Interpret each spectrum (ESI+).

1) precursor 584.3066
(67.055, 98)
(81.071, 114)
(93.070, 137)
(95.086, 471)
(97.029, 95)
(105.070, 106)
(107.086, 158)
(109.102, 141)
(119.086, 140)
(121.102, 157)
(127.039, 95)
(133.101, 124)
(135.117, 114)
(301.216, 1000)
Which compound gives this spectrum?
Likely C=C1CCC2C(C)(COC3OC(COC(=O)CC(=O)O)C(O)C(O)C3O)CCCC2(C)C1CCC1=CCOC1=O or a close isomer (C29H42O11, [M+NH4]+). CE 27.5.
Assigned peaks: m/z 67.055 C5H7+; m/z 81.071 C6H9+; m/z 93.070 C7H9+; m/z 95.086 C7H11+; m/z 97.029 C5H5O2+; m/z 105.070 C8H9+; m/z 107.086 C8H11+; m/z 109.102 C8H13+; m/z 119.086 C9H11+; m/z 121.102 C9H13+; m/z 127.039 C6H7O3+; m/z 133.101 C10H13+; m/z 135.117 C10H15+; m/z 301.216 C20H29O2+
Chance of each structure for C29H42O11 [M+NH4]+: C=C1CCC2C(C)(COC3OC(COC(=O)CC(=O)O)C(O)C(O)C3O)CCCC2(C)C1CCC1=CCOC1=O, p=0.18; something else, p=0.82

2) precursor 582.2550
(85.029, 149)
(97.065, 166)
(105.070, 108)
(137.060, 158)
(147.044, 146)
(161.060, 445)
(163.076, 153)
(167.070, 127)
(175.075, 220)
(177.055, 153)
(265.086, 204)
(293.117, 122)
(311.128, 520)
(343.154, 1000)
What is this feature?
Ion formula probably C28H40NO12+. CE 27.5.
Assigned peaks: m/z 85.029 C4H5O2+; m/z 97.065 C6H9O+; m/z 105.070 C8H9+; m/z 137.060 C8H9O2+; m/z 147.044 C9H7O2+; m/z 161.060 C10H9O2+; m/z 163.076 C10H11O2+; m/z 167.070 C9H11O3+; m/z 175.075 C11H11O2+; m/z 177.055 C10H9O3+; m/z 265.086 C17H13O3+; m/z 293.117 C19H17O3+; m/z 311.128 C19H19O4+; m/z 343.154 C20H23O5+

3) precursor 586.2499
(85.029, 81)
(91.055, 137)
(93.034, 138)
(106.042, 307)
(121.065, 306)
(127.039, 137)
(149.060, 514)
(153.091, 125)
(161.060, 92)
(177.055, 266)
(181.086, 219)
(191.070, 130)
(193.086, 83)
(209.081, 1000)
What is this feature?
[M+NH4]+ of C27H36O13; a weak lead is Citrusin B, COc1cc(C(O)C(CO)Oc2c(OC)cc(C=CCO)cc2OC)ccc1OC1OC(CO)C(O)C(O)C1O or something close to it. CE 27.5.
Assigned peaks: m/z 85.029 C4H5O2+; m/z 91.055 C7H7+; m/z 93.034 C6H5O+; m/z 106.042 C7H6O+•; m/z 121.065 C8H9O+; m/z 127.039 C6H7O3+; m/z 149.060 C9H9O2+; m/z 153.091 C9H13O2+; m/z 161.060 C10H9O2+; m/z 177.055 C10H9O3+; m/z 181.086 C10H13O3+; m/z 191.070 C11H11O3+; m/z 193.086 C11H13O3+; m/z 209.081 C11H13O4+
Chance of each structure for C27H36O13 [M+NH4]+: Citrusin B, COc1cc(C(O)C(CO)Oc2c(OC)cc(C=CCO)cc2OC)ccc1OC1OC(CO)C(O)C(O)C1O, p=0.29; Guaiacylglycerol beta-sinapyl ether 7-O-glucoside, COc1cc(C(OC2OC(CO)C(O)C(O)C2O)C(CO)Oc2c(OC)cc(C=CCO)cc2OC)ccc1O, p=0.11; COc1cc(C(O)C(CO)Oc2c(OC)cc(C=CCOC3OC(CO)C(O)C(O)C3O)cc2OC)ccc1O, p=0.03; something else, p=0.57

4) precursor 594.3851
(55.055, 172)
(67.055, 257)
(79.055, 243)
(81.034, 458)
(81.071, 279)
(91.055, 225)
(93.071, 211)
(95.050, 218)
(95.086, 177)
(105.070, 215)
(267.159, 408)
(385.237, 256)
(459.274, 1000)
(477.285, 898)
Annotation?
Small ions: 105.070 C8H9+, 95.086 C7H11+, 95.050 C6H7O+, 93.071 C7H9+, 91.055 C7H7+, 81.071 C6H9+, 81.034 C5H5O+, 79.055 C6H7+. No formula scored well. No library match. CE 27.5.

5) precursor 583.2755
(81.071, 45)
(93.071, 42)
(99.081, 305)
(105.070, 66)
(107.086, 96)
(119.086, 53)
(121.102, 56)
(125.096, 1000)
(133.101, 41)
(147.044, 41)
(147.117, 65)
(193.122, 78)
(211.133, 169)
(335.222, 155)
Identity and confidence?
Ion formula probably C29H43O12+. CE 27.5.
Assigned peaks: m/z 81.071 C6H9+; m/z 93.071 C7H9+; m/z 99.081 C6H11O+; m/z 105.070 C8H9+; m/z 107.086 C8H11+; m/z 119.086 C9H11+; m/z 121.102 C9H13+; m/z 125.096 C8H13O+; m/z 133.101 C10H13+; m/z 147.044 C9H7O2+; m/z 147.117 C11H15+; m/z 193.122 C12H17O2+; m/z 211.133 C12H19O3+; m/z 335.222 C20H31O4+

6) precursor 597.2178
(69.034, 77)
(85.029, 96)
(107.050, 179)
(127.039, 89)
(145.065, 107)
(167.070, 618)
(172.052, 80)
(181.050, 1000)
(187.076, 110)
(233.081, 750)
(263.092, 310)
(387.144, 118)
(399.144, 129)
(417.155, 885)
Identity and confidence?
[M+H]+ of C28H36O14; a weak lead is COc1cc(C(=O)C2COC(c3cc(OC)c(OC4OC(CO)C(O)C(O)C4O)c(OC)c3)C2CO)cc(OC)c1O or something close to it. Likely class: Lignan glycosides. CE 27.5.
Assigned peaks: m/z 69.034 C4H5O+; m/z 85.029 C4H5O2+; m/z 107.050 C7H7O+; m/z 127.039 C6H7O3+; m/z 145.065 C10H9O+; m/z 167.070 C9H11O3+; m/z 181.050 C9H9O4+; m/z 187.076 C12H11O2+; m/z 233.081 C13H13O4+; m/z 263.092 C14H15O5+; m/z 387.144 C21H23O7+; m/z 399.144 C22H23O7+; m/z 417.155 C22H25O8+

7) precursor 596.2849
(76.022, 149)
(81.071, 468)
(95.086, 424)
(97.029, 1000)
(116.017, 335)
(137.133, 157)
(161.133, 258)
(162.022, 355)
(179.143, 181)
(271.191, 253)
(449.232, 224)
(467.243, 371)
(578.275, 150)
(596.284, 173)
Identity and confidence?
Mass differences fit H2O to 578.275, C5H7NO3 to 467.243. Small ions: 161.133 C12H17+, 137.133 C10H17+, 97.029 C5H5O2+, 95.086 C7H11+, 81.071 C6H9+. No formula scored well. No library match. CE 27.5.

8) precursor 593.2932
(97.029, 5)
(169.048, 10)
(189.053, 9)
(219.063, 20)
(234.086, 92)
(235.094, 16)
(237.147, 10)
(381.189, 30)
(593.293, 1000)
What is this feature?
Tentative formulas, best first: C29H46NaO11+ (100% of fragment height). Top candidate: [M+Na]+ of C29H46O11. If C29H46NaO11+: fragments: 381.189 C18H30NaO7+, 237.147 C12H22NaO3+, 235.094 C11H16NaO4+, 219.063 C10H12NaO4+, 189.053 C9H10NaO3+, 169.048 C6H10NaO4+, 97.029 C5H5O2+. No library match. CE 27.5.

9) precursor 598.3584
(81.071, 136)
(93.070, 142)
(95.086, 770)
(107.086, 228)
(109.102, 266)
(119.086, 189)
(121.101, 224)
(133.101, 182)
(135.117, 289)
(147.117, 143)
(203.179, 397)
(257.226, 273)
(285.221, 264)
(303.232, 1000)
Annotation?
Ion formula probably C31H52NO10+. CE 27.5.
Assigned peaks: m/z 81.071 C6H9+; m/z 93.070 C7H9+; m/z 95.086 C7H11+; m/z 107.086 C8H11+; m/z 109.102 C8H13+; m/z 119.086 C9H11+; m/z 121.101 C9H13+; m/z 133.101 C10H13+; m/z 135.117 C10H15+; m/z 147.117 C11H15+; m/z 203.179 C15H23+; m/z 257.226 C19H29+; m/z 303.232 C20H31O2+

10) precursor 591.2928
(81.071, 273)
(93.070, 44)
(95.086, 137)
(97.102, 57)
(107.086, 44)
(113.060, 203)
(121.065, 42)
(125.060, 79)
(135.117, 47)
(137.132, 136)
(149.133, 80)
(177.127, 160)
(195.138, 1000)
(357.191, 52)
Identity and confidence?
Small ions: 149.133 C11H17+, 137.132 C10H17+, 125.060 C7H9O2+, 113.060 C6H9O2+, 97.102 C7H13+, 95.086 C7H11+, 81.071 C6H9+. Tentative formulas, best first: C28H48O11P+ (97% of fragment height); C33H44NaO8+ (97% of fragment height). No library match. CE 27.5.

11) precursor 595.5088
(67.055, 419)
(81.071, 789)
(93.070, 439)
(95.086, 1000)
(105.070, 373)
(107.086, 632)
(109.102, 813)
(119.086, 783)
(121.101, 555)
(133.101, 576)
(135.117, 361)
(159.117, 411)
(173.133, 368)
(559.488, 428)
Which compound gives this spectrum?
Ion formula probably C40H67O3+. CE 27.5.
Assigned peaks: m/z 67.055 C5H7+; m/z 81.071 C6H9+; m/z 93.070 C7H9+; m/z 95.086 C7H11+; m/z 105.070 C8H9+; m/z 107.086 C8H11+; m/z 109.102 C8H13+; m/z 119.086 C9H11+; m/z 121.101 C9H13+; m/z 133.101 C10H13+; m/z 135.117 C10H15+; m/z 159.117 C12H15+; m/z 173.133 C13H17+; m/z 559.488 C40H63O+ (loss of 2 H2O)

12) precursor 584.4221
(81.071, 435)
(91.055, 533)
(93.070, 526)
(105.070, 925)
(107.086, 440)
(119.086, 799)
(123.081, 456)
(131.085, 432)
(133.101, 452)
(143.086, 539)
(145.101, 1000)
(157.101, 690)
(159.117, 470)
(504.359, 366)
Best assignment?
Small ions: 159.117 C12H15+, 157.101 C12H13+, 145.101 C11H13+, 143.086 C11H11+, 133.101 C10H13+, 131.085 C10H11+, 123.081 C8H11O+, 119.086 C9H11+, 107.086 C8H11+, 105.070 C8H9+, 93.070 C7H9+, 91.055 C7H7+, 81.071 C6H9+. No formula scored well. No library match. CE 27.5.

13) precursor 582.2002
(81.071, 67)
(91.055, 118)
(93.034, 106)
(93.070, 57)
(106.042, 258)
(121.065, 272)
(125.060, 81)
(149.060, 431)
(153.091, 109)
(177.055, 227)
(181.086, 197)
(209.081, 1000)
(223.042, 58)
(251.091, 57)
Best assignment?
Tentative formulas, best first: C21H37NNaO16+ (100% of fragment height). Top candidate: [M+Na]+ of C21H37NO16. If C21H37NNaO16+: peaks explained: 251.091 C13H15O5+, 223.042 C5H12NaO8+, 209.081 C11H13O4+, 181.086 C10H13O3+, 177.055 C10H9O3+, 153.091 C9H13O2+, 149.060 C9H9O2+, 125.060 C7H9O2+, 121.065 C8H9O+, 93.070 C7H9+, 93.034 C6H5O+, 91.055 C7H7+, 81.071 C6H9+. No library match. CE 27.5.

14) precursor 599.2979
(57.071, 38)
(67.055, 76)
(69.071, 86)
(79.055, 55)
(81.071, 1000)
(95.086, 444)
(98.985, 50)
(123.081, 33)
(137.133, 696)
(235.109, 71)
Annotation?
Small ions: 137.133 C10H17+, 95.086 C7H11+, 81.071 C6H9+, 79.055 C6H7+. Tentative formulas, best first: C30H48O10P+ (84% of fragment height). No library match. CE 27.5.

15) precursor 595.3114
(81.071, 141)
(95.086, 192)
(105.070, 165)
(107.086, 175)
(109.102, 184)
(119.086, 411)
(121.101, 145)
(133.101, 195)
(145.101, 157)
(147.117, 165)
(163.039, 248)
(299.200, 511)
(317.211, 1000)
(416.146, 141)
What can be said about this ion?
C31H47O11+; most likely C31H46O11 as [M+H]+. No structure assigned. CE 27.5.
Assigned peaks: m/z 81.071 C6H9+; m/z 95.086 C7H11+; m/z 105.070 C8H9+; m/z 107.086 C8H11+; m/z 109.102 C8H13+; m/z 119.086 C9H11+; m/z 121.101 C9H13+; m/z 133.101 C10H13+; m/z 145.101 C11H13+; m/z 147.117 C11H15+; m/z 163.039 C9H7O3+; m/z 299.200 C20H27O2+; m/z 317.211 C20H29O3+

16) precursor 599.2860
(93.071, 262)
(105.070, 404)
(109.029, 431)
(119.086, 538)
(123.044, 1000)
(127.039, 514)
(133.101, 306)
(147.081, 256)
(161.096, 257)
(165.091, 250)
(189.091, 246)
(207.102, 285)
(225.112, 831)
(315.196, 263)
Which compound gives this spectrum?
Tentative formulas, best first: C33H43O10+ (100% of fragment height). Top candidate: [M+H]+ of C33H42O10. If C33H43O10+: peaks explained: 315.196 C20H27O3+, 225.112 C12H17O4+, 207.102 C12H15O3+, 189.091 C12H13O2+, 165.091 C10H13O2+, 161.096 C11H13O+, 147.081 C10H11O+, 133.101 C10H13+, 127.039 C6H7O3+, 123.044 C7H7O2+, 119.086 C9H11+, 109.029 C6H5O2+, 105.070 C8H9+, 93.071 C7H9+. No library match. CE 27.5.

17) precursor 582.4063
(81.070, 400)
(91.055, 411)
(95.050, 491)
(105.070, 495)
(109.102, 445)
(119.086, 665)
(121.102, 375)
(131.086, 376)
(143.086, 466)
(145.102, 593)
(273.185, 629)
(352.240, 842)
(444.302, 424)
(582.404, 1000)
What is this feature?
Small ions: 145.102 C11H13+, 143.086 C11H11+, 131.086 C10H11+, 121.102 C9H13+, 119.086 C9H11+, 109.102 C8H13+, 105.070 C8H9+, 95.050 C6H7O+, 91.055 C7H7+, 81.070 C6H9+. No formula scored well. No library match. CE 27.5.

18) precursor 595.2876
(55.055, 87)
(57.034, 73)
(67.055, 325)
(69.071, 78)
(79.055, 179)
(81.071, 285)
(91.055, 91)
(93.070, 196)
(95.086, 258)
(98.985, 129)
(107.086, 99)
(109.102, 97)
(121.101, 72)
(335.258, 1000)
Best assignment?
Tentatively the lipid LPI 18:3 (C27H47O12P, [M+H]+). CE 27.5.
Assigned peaks: m/z 55.055 C4H7+; m/z 57.034 C3H5O+; m/z 67.055 C5H7+; m/z 69.071 C5H9+; m/z 79.055 C6H7+; m/z 81.071 C6H9+; m/z 91.055 C7H7+; m/z 93.070 C7H9+; m/z 95.086 C7H11+; m/z 98.985 H4O4P+; m/z 107.086 C8H11+; m/z 109.102 C8H13+; m/z 121.101 C9H13+; m/z 335.258 C21H35O3+

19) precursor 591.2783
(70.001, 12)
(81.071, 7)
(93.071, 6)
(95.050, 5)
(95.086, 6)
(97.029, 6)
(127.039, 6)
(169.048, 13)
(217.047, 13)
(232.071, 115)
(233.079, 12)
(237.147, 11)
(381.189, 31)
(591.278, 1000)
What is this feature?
Ion formula probably C29H44NaO11+. CE 27.5.
Assigned peaks: m/z 81.071 C6H9+; m/z 93.071 C7H9+; m/z 95.050 C6H7O+; m/z 95.086 C7H11+; m/z 97.029 C5H5O2+; m/z 127.039 C6H7O3+; m/z 169.048 C6H10NaO4+; m/z 217.047 C10H10NaO4+; m/z 232.071 C11H13NaO4+•; m/z 233.079 C11H14NaO4+; m/z 237.147 C12H22NaO3+; m/z 381.189 C18H30NaO7+; m/z 591.278 C29H44NaO11+ precursor

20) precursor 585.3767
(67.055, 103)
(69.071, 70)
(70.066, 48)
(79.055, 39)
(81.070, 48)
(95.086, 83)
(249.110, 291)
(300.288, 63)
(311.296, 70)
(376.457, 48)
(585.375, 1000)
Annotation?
Small ions: 95.086 C7H11+, 81.070 C6H9+, 79.055 C6H7+, 70.066 C4H8N+, 69.071 C5H9+, 67.055 C5H7+. No formula scored well. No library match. CE 27.5.

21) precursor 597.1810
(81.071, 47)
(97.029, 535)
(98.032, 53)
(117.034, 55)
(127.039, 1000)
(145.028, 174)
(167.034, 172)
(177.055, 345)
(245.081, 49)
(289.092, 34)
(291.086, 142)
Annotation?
[M+H]+ of C27H32O15; a weak lead is COc1cc(C=CC(=O)OCC2(O)COC(OCC3OC(Oc4c(C)occc4=O)C(O)C(O)C3O)C2O)ccc1O or something close to it. Likely class: Cinnamic acids and derivatives. CE 27.5.
Assigned peaks: m/z 81.071 C6H9+; m/z 97.029 C5H5O2+; m/z 117.034 C8H5O+; m/z 127.039 C6H7O3+; m/z 145.028 C9H5O2+; m/z 167.034 C8H7O4+; m/z 177.055 C10H9O3+; m/z 245.081 C14H13O4+; m/z 291.086 C15H15O6+
Chance of each structure for C27H32O15 [M+H]+: COc1cc(C=CC(=O)OCC2(O)COC(OCC3OC(Oc4c(C)occc4=O)C(O)C(O)C3O)C2O)ccc1O, p=0.39; something else, p=0.61

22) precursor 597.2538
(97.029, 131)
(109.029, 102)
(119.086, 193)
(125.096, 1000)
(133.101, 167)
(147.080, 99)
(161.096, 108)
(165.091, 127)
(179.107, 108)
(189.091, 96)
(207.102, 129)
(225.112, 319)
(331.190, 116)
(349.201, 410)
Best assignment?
Ion formula probably C29H41O13+. CE 27.5.
Assigned peaks: m/z 97.029 C5H5O2+; m/z 109.029 C6H5O2+; m/z 119.086 C9H11+; m/z 125.096 C8H13O+; m/z 133.101 C10H13+; m/z 147.080 C10H11O+; m/z 161.096 C11H13O+; m/z 165.091 C10H13O2+; m/z 179.107 C11H15O2+; m/z 189.091 C12H13O2+; m/z 207.102 C12H15O3+; m/z 225.112 C12H17O4+; m/z 331.190 C20H27O4+; m/z 349.201 C20H29O5+

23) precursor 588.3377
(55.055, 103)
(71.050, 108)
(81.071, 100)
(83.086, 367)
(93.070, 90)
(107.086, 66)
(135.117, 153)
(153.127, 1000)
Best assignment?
Tentative formulas, best first: C29H50NO11+ (86% of fragment height). If C29H50NO11+: assigned ions: 153.127 C10H17O+, 135.117 C10H15+, 107.086 C8H11+, 93.070 C7H9+, 83.086 C6H11+, 81.071 C6H9+, 71.050 C4H7O+, 55.055 C4H7+. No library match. CE 27.5.

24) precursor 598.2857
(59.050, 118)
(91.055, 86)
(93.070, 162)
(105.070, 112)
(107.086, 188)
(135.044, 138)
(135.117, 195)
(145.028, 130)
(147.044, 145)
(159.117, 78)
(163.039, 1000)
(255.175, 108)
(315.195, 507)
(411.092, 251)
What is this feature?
Ion formula probably C29H44NO12+. CE 27.5.
Assigned peaks: m/z 59.050 C3H7O+; m/z 91.055 C7H7+; m/z 93.070 C7H9+; m/z 105.070 C8H9+; m/z 107.086 C8H11+; m/z 135.044 C8H7O2+; m/z 135.117 C10H15+; m/z 145.028 C9H5O2+; m/z 147.044 C9H7O2+; m/z 159.117 C12H15+; m/z 163.039 C9H7O3+; m/z 255.175 C18H23O+; m/z 315.195 C20H27O3+; m/z 411.092 C18H19O11+

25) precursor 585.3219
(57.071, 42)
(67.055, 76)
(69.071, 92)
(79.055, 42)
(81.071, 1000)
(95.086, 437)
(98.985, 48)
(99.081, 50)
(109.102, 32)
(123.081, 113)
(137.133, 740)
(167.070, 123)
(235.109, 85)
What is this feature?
Tentative formulas, best first: C37H45O6+ (77% of fragment height). If C37H45O6+: main product ions: 167.070 C9H11O3+, 137.133 C10H17+, 123.081 C8H11O+, 99.081 C6H11O+, 95.086 C7H11+, 81.071 C6H9+, 79.055 C6H7+, 69.071 C5H9+, 67.055 C5H7+, 57.071 C4H9+. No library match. CE 27.5.

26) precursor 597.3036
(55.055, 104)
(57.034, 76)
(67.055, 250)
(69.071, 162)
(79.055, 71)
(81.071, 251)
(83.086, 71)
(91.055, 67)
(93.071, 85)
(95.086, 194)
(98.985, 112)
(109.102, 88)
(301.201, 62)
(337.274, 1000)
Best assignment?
Tentatively the lipid LPI 18:2 (C27H49O12P, [M+H]+). CE 27.5.
Assigned peaks: m/z 55.055 C4H7+; m/z 57.034 C3H5O+; m/z 67.055 C5H7+; m/z 69.071 C5H9+; m/z 79.055 C6H7+; m/z 81.071 C6H9+; m/z 83.086 C6H11+; m/z 91.055 C7H7+; m/z 93.071 C7H9+; m/z 95.086 C7H11+; m/z 98.985 H4O4P+; m/z 109.102 C8H13+; m/z 301.201 C16H29O5+; m/z 337.274 C21H37O3+

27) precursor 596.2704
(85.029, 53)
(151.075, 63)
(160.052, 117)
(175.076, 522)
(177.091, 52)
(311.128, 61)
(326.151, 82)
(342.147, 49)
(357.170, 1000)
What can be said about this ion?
C29H42NO12+; most likely C29H38O12 as [M+NH4]+. No structure assigned. CE 27.5.
Assigned peaks: m/z 85.029 C4H5O2+; m/z 151.075 C9H11O2+; m/z 160.052 C10H8O2+•; m/z 175.076 C11H11O2+; m/z 177.091 C11H13O2+; m/z 311.128 C19H19O4+; m/z 357.170 C21H25O5+

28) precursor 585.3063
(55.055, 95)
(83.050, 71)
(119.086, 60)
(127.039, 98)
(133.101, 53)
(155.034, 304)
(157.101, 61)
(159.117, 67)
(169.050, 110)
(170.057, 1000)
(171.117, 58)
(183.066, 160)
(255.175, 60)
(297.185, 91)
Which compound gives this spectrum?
Ion formula probably C33H45O9+. CE 27.5.
Assigned peaks: m/z 55.055 C4H7+; m/z 83.050 C5H7O+; m/z 119.086 C9H11+; m/z 127.039 C6H7O3+; m/z 133.101 C10H13+; m/z 155.034 C7H7O4+; m/z 157.101 C12H13+; m/z 159.117 C12H15+; m/z 169.050 C8H9O4+; m/z 170.057 C8H10O4+•; m/z 171.117 C13H15+; m/z 183.066 C9H11O4+; m/z 255.175 C18H23O+; m/z 297.185 C20H25O2+

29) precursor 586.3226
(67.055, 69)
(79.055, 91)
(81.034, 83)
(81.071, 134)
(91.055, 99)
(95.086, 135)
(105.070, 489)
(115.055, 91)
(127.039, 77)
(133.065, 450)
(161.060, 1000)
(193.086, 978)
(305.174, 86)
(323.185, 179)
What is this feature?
C29H48NO11+; most likely C29H44O11 as [M+NH4]+. No structure assigned. CE 27.5.
Assigned peaks: m/z 67.055 C5H7+; m/z 79.055 C6H7+; m/z 81.034 C5H5O+; m/z 81.071 C6H9+; m/z 91.055 C7H7+; m/z 95.086 C7H11+; m/z 105.070 C8H9+; m/z 115.055 C9H7+; m/z 127.039 C6H7O3+; m/z 133.065 C9H9O+; m/z 161.060 C10H9O2+; m/z 193.086 C11H13O3+; m/z 305.174 C18H25O4+; m/z 323.185 C18H27O5+

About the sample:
Species named by the depositors: Solidago canadensis
Acquired on: Q Exactive
Project: Reference metabolome of Solidago canadensis, several tissues, redundant spectra removed
